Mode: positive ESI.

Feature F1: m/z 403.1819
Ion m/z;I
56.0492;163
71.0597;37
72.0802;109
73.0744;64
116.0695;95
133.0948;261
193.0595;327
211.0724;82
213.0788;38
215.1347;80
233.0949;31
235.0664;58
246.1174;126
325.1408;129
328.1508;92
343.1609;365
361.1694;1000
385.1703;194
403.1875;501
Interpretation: Precursor loses H2O to 385.1703, C2H2O to 361.1694, C2H4O2 to 343.1609. By mass alone: 116.0695 C5H10NO2+, 72.0802 C4H10N+, 56.0492 C3H6N+. Eluted at 471 s.

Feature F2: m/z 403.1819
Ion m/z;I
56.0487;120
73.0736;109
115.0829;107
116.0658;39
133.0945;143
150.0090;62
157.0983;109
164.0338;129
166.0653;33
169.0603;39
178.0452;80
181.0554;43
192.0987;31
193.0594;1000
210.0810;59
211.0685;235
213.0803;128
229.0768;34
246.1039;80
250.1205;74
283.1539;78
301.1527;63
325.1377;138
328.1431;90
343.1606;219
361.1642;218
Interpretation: Tentatively CC(=O)N(O)CCCNC(=O)CC1(O)CC(=O)N(CCCN(O)C(C)=O)C1=O or a related isomer (C16H26N4O8, [M+H]+). This scan alone may not settle the call. Estimated probability 0.51. Eluted at 471 s.
Structure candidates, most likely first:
CC(=O)N(O)CCCNC(=O)CC1(O)CC(=O)N(CCCN(O)C(C)=O)C1=O as [M+H]+, p=0.39
Schizokinen, CC(=O)N(O)CCCNC(=O)CC(O)(CC(=O)NCCCN(O)C(C)=O)C(=O)O as [M+H-H2O]+, p=0.25
none of these, p=0.36
Fragment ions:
56.0487 = C3H6N+
164.0338 = C8H6NO3+
178.0452 = C4H8N3O5+
193.0594 = C9H9N2O3+
325.1377 = C15H21N2O6+ (loss of CH6N2O2)
343.1606 = C14H23N4O6+ (loss of C2H4O2)

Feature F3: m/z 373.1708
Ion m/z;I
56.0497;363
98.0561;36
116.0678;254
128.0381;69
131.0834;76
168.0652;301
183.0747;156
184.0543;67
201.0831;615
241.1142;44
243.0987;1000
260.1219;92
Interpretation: By mass alone: 168.0652 C8H10NO3+, 56.0497 C3H6N+. Eluted at 472 s.

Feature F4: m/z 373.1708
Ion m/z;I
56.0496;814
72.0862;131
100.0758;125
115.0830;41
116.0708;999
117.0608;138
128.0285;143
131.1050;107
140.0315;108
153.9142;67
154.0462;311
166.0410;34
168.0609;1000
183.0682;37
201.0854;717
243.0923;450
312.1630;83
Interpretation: Tentative formulas, best first: C15H25N4O7+ 0.09. By mass alone: 116.0708 C5H10NO2+, 100.0758 C5H10NO+, 56.0496 C3H6N+. Eluted at 473 s.

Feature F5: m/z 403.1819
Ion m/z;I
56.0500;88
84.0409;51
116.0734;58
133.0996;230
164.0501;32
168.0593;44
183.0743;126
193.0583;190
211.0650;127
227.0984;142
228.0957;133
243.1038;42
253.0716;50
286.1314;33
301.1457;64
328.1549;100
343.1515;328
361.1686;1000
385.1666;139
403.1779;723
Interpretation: Tentative composition C16H27N4O8+. Estimated probability 0.58. Eluted at 473 s.
Structure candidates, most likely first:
CC(=O)N(O)CCCNC(=O)CC1(O)CC(=O)N(CCCN(O)C(C)=O)C1=O as [M+H]+, p=0.38
Schizokinen, CC(=O)N(O)CCCNC(=O)CC(O)(CC(=O)NCCCN(O)C(C)=O)C(=O)O as [M+H-H2O]+, p=0.13
none of these, p=0.49
Fragment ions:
56.0500 = C3H6N+
133.0996 = C10H13+
227.0984 = C5H15N4O6+
228.0957 = C9H14N3O4+
361.1686 = C14H25N4O7+ (loss of C2H2O)
403.1779 = C16H27N4O8+ (precursor)

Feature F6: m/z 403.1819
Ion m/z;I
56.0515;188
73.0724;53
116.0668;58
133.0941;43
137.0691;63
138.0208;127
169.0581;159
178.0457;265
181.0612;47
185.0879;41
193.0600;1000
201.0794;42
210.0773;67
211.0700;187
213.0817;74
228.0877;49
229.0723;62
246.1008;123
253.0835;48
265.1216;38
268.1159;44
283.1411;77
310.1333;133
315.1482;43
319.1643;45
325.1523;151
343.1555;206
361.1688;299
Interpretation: Ion C16H27N4O8+, likely [M+H]+ of C16H26N4O8; structure open. Estimated probability 0.84. Eluted at 473 s.
Structure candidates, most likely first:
CC(=O)N(O)CCCNC(=O)CC1(O)CC(=O)N(CCCN(O)C(C)=O)C1=O as [M+H]+, p=0.50
Schizokinen, CC(=O)N(O)CCCNC(=O)CC(O)(CC(=O)NCCCN(O)C(C)=O)C(=O)O as [M+H-H2O]+, p=0.25
none of these, p=0.25
Fragment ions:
178.0457 = C4H8N3O5+
193.0600 = C9H9N2O3+
211.0700 = C9H11N2O4+
213.0817 = C4H13N4O6+
268.1159 = C13H18NO5+
315.1482 = C9H23N4O8+ (loss of C7H4)
361.1688 = C14H25N4O7+ (loss of C2H2O)

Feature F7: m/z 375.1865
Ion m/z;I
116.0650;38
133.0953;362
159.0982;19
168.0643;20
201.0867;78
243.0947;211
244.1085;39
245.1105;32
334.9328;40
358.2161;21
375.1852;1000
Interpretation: Tentative composition C15H27N4O7+. This scan alone may not settle the call. Eluted at 474 s.

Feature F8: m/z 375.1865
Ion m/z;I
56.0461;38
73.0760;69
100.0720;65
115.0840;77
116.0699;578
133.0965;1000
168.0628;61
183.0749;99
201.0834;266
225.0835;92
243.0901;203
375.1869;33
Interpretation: Ion C15H27N4O7+, likely [M+H]+ of C15H26N4O7; structure open. Estimated probability 0.80. Eluted at 474 s.
Structure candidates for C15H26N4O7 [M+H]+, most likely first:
CC(=O)N(O)CCCNC(=O)CC(=O)CC(=O)NCCCN(O)C(C)=O (in silico), p=0.17
bis[(2R)-2,5-diaminopentanoyl] 2-oxopentanedioate, NCCCC(N)C(=O)OC(=O)CCC(=O)C(=O)OC(=O)C(N)CCCN, p=0.03
none of these, p=0.80
Fragment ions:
73.0760 = C3H9N2+
116.0699 = C5H10NO2+
133.0965 = C5H13N2O2+
183.0749 = C8H11N2O3+
375.1869 = C15H27N4O7+ (precursor)

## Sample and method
Acquired on: 6530A Q-TOF LC/MS
Study design: MS2 spectra of purified schizokinen and its analogues (schizokinen, schizokinen A, N-deoxy-schizokinen, N-deoxy-schizokinen A) were acquired at three collision energies for molecular networking. The runs are standards named by precursor m/z.
Preparation in this study: Standards analysed by LC-MS/MS on an Agilent 6530A Q-TOF with collision energies of 10, 20 and 30 eV.
Sample: run type: standard
Title: Schizokinen and its analogues - MS2 - molecular networking
Keywords: Schizokinen derivatives MS2
Repository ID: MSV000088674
